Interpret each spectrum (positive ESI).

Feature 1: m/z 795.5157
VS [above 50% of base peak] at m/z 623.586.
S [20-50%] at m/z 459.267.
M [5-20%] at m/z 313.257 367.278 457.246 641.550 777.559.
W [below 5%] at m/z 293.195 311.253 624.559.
Ion formula C44H76O10P+; adduct and structure open. A better scan would help confirm this. Much of the strong signal is not assigned to this ion. Observed at 40.2 min.

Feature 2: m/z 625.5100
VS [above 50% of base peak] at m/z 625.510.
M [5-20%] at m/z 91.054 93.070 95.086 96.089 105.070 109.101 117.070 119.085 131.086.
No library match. No confident formula. Fragments with one fitting formula: 131.086 C10H11+, 119.085 C9H11+, 117.070 C9H9+, 109.101 C8H13+, 105.070 C8H9+, 95.086 C7H11+, 93.070 C7H9+, 91.054 C7H7+. Observed at 40.3 min.

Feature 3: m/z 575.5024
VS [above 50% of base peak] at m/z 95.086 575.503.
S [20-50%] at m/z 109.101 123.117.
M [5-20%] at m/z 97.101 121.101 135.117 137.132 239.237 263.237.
Ion formula probably C37H67O4+. Estimated probability 0.56. Observed at 40.4 min.
Assigned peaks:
- 95.086 C7H11+
- 97.101 C7H13+
- 109.101 C8H13+
- 121.101 C9H13+
- 123.117 C9H15+
- 135.117 C10H15+
- 137.132 C10H17+
- 239.237 C16H31O+
- 263.237 C18H31O+
- 575.503 precursor

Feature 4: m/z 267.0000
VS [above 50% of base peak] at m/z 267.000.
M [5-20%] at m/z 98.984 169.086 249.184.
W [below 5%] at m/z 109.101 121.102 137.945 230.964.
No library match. No confident formula. Observed at 40.4 min.

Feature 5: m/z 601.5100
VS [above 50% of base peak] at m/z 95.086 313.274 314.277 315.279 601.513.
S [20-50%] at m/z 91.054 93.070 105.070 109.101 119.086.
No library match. No confident formula. Fragments with one fitting formula: 119.086 C9H11+, 109.101 C8H13+, 105.070 C8H9+, 95.086 C7H11+, 93.070 C7H9+, 91.054 C7H7+. Observed at 40.6 min.

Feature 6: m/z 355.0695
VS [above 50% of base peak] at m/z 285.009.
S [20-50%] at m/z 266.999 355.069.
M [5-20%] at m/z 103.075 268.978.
Likely siloxane background ion. Estimated probability 0.95. Observed at 40.6 min.

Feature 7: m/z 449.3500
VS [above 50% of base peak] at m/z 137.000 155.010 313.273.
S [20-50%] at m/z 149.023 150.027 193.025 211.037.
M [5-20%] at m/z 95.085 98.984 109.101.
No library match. No confident formula. Fragments with one fitting formula: 109.101 C8H13+, 95.085 C7H11+. Observed at 40.9 min.

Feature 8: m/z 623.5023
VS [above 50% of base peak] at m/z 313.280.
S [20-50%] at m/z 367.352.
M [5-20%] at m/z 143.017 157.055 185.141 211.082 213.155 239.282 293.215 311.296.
Ion formula C41H67O4+; adduct and structure open. A better scan would help confirm this. Much of the strong signal is not assigned to this ion. Observed at 40.9 min.

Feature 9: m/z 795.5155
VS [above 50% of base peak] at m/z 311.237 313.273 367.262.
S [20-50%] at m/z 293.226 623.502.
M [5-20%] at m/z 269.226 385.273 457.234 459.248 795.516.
C44H76O10P+; most likely C44H77O11P as [M+H-H2O]+. No structure assigned. Likely class: Glycerophospholipids. Estimated probability 0.96. Observed at 41.2 min.
Assigned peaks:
- 269.226 C20H29+
- 293.226 C22H29+
- 311.237 C22H31O+
- 313.273 C19H37O3+
- 457.234 C23H38O7P+
- 795.516 precursor

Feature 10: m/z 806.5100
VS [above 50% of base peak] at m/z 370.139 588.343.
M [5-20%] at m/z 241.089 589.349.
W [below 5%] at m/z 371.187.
C48H69N3NaO6+; most likely C48H69N3O6 as [M+Na]+. No structure assigned. Likely class: Benzene and substituted derivatives. A better scan would help confirm this. Estimated probability 0.74. Observed at 41.4 min.
Structure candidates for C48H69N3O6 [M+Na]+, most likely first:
- Irganox 3114, CC(C)(C)c1cc(Cn2c(=O)n(Cc3cc(C(C)(C)C)c(O)c(C(C)(C)C)c3)c(=O)n(Cc3cc(C(C)(C)C)c(O)c(C(C)(C)C)c3)c2=O)cc(C(C)(C)C)c1O (0.30)
- none of these (0.70)
Assigned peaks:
- 370.139 C19H20N3O5+
- 371.187 C22H27O5+

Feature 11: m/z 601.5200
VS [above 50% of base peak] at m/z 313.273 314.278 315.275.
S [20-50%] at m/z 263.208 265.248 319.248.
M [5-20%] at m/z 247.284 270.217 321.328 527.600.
Ion formula probably C39H69O4+. A better scan would help confirm this. Much of the strong signal is not assigned to this ion. Observed at 41.6 min.

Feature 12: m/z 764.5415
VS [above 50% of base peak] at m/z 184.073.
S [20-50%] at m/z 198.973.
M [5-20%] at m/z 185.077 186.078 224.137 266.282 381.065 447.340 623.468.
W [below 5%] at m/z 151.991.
Likely the lipid PS 34:0 (C40H78NO10P, [M+H]+). A better scan would help confirm this. Estimated probability 0.71. Observed at 41.9 min.
Assigned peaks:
- 184.073 C5H15NO4P+
- 623.468 C33H68O8P+ (C7H11NO2 lost)

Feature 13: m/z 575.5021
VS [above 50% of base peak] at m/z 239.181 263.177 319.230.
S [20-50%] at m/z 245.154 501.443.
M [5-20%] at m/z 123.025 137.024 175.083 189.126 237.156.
Ion formula C37H67O4+; adduct and structure open. A better scan would help confirm this. Observed at 42.5 min.

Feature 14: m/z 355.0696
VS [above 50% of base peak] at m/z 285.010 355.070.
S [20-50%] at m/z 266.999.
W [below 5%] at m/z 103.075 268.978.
Likely siloxane background ion. Estimated probability 0.95. Observed at 42.7 min.

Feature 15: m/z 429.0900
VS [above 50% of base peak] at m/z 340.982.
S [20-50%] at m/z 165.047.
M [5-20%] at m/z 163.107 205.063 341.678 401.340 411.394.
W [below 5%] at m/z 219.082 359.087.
Likely siloxane background ion. A better scan would help confirm this. Estimated probability 0.93. Observed at 43.0 min.

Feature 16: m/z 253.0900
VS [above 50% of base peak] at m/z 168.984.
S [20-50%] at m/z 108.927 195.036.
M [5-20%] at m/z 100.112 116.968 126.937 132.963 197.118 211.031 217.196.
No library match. No confident formula. Observed at 43.5 min.

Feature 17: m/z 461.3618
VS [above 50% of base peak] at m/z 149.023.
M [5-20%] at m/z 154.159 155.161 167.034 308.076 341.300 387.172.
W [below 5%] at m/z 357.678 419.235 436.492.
Ion formula probably C29H49O4+. Another ion of the same compound would help confirm this. Estimated probability 0.52. Observed at 43.5 min.
Assigned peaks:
- 149.023 C8H5O3+
- 167.034 C8H7O4+

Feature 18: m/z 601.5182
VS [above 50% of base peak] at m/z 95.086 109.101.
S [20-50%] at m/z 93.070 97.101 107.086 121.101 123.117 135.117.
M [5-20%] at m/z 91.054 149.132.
C39H69O4+; most likely C39H70O5 as [M+H-H2O]+. No structure assigned. Estimated probability 0.83. Observed at 43.7 min.
Assigned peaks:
- 91.054 C7H7+
- 93.070 C7H9+
- 95.086 C7H11+
- 97.101 C7H13+
- 107.086 C8H11+
- 109.101 C8H13+
- 121.101 C9H13+
- 123.117 C9H15+
- 135.117 C10H15+
- 149.132 C11H17+

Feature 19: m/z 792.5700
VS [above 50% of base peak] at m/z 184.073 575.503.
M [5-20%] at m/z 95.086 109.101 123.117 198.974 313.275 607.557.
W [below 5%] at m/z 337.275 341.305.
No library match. No confident formula. Fragments with one fitting formula: 123.117 C9H15+, 109.101 C8H13+, 95.086 C7H11+. Observed at 44.3 min.

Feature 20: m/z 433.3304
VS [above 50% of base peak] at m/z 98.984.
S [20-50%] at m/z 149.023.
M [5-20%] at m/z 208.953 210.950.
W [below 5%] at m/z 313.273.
Ion formula probably C27H45O4+. Much of the strong signal is not assigned to this ion. Observed at 44.4 min.

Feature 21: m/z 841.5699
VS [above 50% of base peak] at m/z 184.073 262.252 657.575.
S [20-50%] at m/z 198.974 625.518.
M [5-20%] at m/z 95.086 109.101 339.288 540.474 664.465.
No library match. No confident formula. Fragments with one fitting formula: 109.101 C8H13+, 95.086 C7H11+. Observed at 44.5 min.

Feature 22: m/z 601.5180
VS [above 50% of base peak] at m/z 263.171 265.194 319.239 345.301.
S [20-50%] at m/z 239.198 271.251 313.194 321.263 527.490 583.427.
Ion formula C39H69O4+; adduct and structure open. A better scan would help confirm this. Observed at 44.8 min.

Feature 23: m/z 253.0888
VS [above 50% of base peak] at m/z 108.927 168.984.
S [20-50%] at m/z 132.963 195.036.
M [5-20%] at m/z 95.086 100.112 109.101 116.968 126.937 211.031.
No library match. No confident formula. Fragments with one fitting formula: 109.101 C8H13+, 95.086 C7H11+. Observed at 45.0 min.

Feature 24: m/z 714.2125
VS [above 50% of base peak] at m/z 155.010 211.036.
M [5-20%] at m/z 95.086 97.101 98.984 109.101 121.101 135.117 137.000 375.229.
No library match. No confident formula. Fragments with one fitting formula: 135.117 C10H15+, 121.101 C9H13+, 109.101 C8H13+, 97.101 C7H13+, 95.086 C7H11+. Observed at 45.3 min.

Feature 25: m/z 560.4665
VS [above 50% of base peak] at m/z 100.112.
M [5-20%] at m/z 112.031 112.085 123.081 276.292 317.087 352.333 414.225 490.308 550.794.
Ion formula probably C35H62NO4+. Estimated probability 0.72. Observed at 45.5 min.
Assigned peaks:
- 100.112 C6H14N+
- 123.081 C8H11O+

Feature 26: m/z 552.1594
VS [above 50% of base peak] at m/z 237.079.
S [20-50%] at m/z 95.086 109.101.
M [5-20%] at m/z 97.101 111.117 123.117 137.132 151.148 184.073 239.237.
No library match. Formula candidates: C20H31N3O13P+, score 0.12. Fragments with one fitting formula: 151.148 C11H19+, 137.132 C10H17+, 123.117 C9H15+, 111.117 C8H15+, 109.101 C8H13+, 97.101 C7H13+, 95.086 C7H11+. Observed at 45.7 min.

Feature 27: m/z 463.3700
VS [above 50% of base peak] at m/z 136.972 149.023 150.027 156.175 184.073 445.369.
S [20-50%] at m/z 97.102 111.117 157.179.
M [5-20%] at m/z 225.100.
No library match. No confident formula. Fragments with one fitting formula: 156.175 C10H22N+, 111.117 C8H15+, 97.102 C7H13+. Observed at 45.9 min.

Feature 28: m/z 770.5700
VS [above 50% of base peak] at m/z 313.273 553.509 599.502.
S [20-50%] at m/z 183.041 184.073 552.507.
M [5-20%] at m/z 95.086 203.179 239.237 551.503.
Likely the lipid PE 38:3 (C43H80NO8P, [M+H]+). Estimated probability 0.82. Observed at 46.6 min.
Assigned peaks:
- 95.086 C7H11+
- 183.041 C5H12O5P+
- 184.073 C5H15NO4P+
- 203.179 C15H23+
- 239.237 C16H31O+
- 313.273 C19H37O3+
- 551.503 C35H67O4+
- 599.502 C39H67O4+ (C4H14NO4P lost)

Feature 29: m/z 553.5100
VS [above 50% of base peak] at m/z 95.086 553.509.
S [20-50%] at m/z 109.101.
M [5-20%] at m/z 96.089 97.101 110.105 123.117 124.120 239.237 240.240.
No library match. No confident formula. Fragments with one fitting formula: 123.117 C9H15+, 109.101 C8H13+, 97.101 C7H13+, 95.086 C7H11+. Observed at 46.8 min.

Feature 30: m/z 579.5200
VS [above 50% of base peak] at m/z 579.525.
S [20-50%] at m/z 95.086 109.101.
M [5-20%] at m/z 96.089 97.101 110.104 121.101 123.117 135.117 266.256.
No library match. No confident formula. Fragments with one fitting formula: 135.117 C10H15+, 123.117 C9H15+, 121.101 C9H13+, 109.101 C8H13+, 97.101 C7H13+, 95.086 C7H11+. Observed at 47.0 min.

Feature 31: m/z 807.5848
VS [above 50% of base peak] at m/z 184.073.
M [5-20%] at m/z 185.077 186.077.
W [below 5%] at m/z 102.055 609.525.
Likely the lipid PC 34:2;O2 (C42H80NO10P, [M+NH4]+). Estimated probability 0.80. Observed at 47.0 min.
Assigned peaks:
- 102.055 C4H8NO2+
- 184.073 C5H15NO4P+

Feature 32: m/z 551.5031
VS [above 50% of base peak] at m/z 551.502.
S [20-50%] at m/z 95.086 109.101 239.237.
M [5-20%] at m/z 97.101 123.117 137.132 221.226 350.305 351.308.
Ion formula C35H67O4+; adduct and structure open. Likely class: Glycerolipids. Estimated probability 1.00. Observed at 47.1 min.
Assigned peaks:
- 95.086 C7H11+
- 97.101 C7H13+
- 109.101 C8H13+
- 123.117 C9H15+
- 137.132 C10H17+
- 221.226 C16H29+
- 239.237 C16H31O+
- 551.502 precursor

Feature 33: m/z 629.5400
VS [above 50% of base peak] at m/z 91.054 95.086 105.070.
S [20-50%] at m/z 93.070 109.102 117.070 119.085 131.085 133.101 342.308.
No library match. No confident formula. Fragments with one fitting formula: 133.101 C10H13+, 131.085 C10H11+, 119.085 C9H11+, 117.070 C9H9+, 109.102 C8H13+, 105.070 C8H9+, 95.086 C7H11+, 93.070 C7H9+, 91.054 C7H7+. Observed at 47.2 min.

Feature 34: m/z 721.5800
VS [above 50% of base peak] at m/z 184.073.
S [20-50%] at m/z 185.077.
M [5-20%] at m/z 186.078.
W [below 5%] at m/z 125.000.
C39H82N2O7P+; most likely C39H81N2O7P as [M+H]+. No structure assigned. Estimated probability 0.74. Observed at 47.3 min.
Assigned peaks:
- 184.073 C5H15NO4P+

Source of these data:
Organism or sample type: Mus musculus
MS platform: LTQ Orbitrap Velos
Study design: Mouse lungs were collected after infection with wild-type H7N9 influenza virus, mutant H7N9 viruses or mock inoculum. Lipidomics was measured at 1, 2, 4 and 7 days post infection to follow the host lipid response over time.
Material: lung
Method: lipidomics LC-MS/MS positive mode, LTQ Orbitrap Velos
Time: 7 days
Data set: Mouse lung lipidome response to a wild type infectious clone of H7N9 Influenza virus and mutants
Keywords: omics, lipidomics, H7N9
Accession: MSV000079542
